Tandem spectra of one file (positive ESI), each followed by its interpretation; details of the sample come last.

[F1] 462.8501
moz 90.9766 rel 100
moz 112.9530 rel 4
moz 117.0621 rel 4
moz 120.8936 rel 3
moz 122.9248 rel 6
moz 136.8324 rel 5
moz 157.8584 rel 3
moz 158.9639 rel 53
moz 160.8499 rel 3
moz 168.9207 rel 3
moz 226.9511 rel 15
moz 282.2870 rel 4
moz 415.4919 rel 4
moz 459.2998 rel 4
Probably not a sample metabolite as such: salt cluster ion, C4H8O10Cl2Na6K+. Estimated probability 0.87. RT 8.3 min.

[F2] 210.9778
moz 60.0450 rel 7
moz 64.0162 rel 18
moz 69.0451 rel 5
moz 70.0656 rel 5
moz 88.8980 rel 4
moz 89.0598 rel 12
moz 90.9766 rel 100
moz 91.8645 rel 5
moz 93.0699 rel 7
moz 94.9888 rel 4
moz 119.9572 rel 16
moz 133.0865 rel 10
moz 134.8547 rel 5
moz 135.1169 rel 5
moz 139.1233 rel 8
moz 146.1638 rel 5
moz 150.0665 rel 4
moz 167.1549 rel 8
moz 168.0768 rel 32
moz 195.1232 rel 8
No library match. Formula: undetermined. RT 8.3 min.

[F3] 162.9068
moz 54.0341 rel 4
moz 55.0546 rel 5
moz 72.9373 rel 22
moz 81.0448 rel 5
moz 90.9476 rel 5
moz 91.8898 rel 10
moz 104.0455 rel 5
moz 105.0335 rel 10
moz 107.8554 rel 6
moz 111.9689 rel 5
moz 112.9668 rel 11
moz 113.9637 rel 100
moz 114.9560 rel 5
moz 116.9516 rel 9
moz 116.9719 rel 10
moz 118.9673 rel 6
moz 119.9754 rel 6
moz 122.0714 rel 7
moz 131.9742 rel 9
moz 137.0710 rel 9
Reads as inorganic or metal-containing ion. Estimated probability 0.80. RT 8.3 min.

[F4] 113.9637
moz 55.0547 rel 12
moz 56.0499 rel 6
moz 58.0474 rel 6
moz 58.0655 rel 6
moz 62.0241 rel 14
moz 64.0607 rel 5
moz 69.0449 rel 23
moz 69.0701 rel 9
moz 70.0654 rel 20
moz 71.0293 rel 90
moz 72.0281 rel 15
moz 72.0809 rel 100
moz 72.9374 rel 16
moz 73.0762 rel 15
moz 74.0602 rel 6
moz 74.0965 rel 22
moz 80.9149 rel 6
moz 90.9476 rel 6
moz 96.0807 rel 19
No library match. Formula: undetermined. RT 6.0 min.

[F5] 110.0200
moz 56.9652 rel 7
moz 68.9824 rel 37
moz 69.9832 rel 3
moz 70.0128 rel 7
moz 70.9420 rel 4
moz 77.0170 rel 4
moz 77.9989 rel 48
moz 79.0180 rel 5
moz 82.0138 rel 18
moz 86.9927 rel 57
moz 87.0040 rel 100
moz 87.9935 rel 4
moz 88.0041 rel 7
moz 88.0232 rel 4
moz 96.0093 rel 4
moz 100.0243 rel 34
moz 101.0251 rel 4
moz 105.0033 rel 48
Probably not a sample metabolite as such: magnesium adduct ion, MgC2H4N3O+. Estimated probability 0.65. RT 10.0 min.

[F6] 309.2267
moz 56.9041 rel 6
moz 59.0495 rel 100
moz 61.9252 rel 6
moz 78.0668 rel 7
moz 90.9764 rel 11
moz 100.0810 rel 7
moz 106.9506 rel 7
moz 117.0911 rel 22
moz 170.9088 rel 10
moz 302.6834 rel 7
Fragment formulas: 117.0911 C6H13O2+, 59.0495 C3H7O+. [M+H]+ of C15H32O6; best candidate, uncertain: PPG (5), CC(O)COC(C)COC(C)COC(C)COC(C)CO. Likely class: Organooxygen compounds. Estimated probability 0.63. RT 3.1 min.
Ranked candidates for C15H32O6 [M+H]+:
- PPG (5), CC(O)COC(C)COC(C)COC(C)COC(C)CO (63%)
- CC(O)COCC(C)OC(C)COCC(C)OC(C)CO (5%)
- not listed (32%)

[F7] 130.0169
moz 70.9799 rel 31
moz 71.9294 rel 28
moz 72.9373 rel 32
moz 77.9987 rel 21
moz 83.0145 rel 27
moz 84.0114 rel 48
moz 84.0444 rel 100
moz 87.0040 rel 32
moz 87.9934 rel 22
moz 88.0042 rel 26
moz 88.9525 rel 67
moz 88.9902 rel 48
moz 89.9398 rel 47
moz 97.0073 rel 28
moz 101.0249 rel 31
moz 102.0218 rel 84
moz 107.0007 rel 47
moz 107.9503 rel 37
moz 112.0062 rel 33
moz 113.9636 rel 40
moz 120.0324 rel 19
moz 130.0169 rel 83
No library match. Formula: undetermined. Precursor loses H2O to 112.0062, CO to 102.0218, CH2O2 to 84.0114. RT 0.2 min.

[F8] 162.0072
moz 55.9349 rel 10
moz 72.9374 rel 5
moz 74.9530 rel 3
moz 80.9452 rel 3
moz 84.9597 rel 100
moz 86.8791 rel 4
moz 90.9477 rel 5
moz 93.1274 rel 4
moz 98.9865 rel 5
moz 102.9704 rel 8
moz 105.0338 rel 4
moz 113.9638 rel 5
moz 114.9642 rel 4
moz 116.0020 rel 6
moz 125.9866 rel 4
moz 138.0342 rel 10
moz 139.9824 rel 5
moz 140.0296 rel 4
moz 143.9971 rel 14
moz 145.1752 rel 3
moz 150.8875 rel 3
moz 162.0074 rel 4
Reads as inorganic or metal-containing ion. Estimated probability 0.80. RT 9.9 min.

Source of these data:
Mass spectrometer: Q Exactive
Run type: blank
Data set: Mice GI lumen contents
Repository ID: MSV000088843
